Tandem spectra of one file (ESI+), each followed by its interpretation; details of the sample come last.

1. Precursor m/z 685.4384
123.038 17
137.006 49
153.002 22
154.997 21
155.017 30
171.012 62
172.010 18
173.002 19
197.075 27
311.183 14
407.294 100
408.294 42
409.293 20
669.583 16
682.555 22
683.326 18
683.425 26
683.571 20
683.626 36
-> Likely siloxane background ion. A better scan would help confirm this. Confidence 0.92. Elutes at 705 s.

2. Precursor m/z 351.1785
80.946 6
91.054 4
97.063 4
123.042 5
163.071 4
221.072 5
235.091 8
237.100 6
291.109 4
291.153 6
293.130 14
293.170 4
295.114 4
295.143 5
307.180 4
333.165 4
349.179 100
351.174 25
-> Tentative composition C17H28NaO6+. This spectrum alone may not be enough to confirm it. Much of the strong signal is not assigned to this ion. Elutes at 706 s.

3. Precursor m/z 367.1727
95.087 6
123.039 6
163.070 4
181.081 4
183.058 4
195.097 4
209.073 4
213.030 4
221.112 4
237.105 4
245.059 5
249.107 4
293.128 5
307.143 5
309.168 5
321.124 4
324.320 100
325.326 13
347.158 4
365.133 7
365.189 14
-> Tentative composition C17H28NaO7+. This spectrum alone may not be enough to confirm it. Much of the strong signal is not assigned to this ion. Elutes at 717 s.

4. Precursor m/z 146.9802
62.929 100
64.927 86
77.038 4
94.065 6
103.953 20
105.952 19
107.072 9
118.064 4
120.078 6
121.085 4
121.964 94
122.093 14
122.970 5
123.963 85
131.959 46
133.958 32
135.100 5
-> Likely inorganic or metal-containing ion. Confidence 0.80. Elutes at 726 s.

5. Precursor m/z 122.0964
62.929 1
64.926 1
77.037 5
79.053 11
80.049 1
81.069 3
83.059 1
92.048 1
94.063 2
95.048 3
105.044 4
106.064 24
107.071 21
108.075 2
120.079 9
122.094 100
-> Losses from the precursor: C2H7N to 77.037. No confident formula. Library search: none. Elutes at 728 s.

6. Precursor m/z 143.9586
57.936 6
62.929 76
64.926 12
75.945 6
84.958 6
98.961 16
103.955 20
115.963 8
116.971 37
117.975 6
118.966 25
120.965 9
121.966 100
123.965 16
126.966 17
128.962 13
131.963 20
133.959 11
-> Likely inorganic or metal-containing ion. Confidence 0.80. Elutes at 731 s.

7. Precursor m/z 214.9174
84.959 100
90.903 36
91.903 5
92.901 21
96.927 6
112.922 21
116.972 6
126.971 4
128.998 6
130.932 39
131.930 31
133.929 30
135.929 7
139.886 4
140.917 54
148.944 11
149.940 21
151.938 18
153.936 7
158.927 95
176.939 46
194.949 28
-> Likely inorganic or metal-containing ion. Confidence 0.80. Elutes at 735 s.

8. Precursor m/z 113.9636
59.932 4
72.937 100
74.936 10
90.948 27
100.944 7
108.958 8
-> Likely inorganic or metal-containing ion. Confidence 0.80. Elutes at 736 s.

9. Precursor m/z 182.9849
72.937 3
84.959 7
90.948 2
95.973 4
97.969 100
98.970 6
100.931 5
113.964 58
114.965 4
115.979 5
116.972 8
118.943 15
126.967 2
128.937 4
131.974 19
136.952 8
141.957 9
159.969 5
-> Likely inorganic or metal-containing ion. Confidence 0.80. Elutes at 740 s.

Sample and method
MS platform: maXis
Run type: pooled QC
Repository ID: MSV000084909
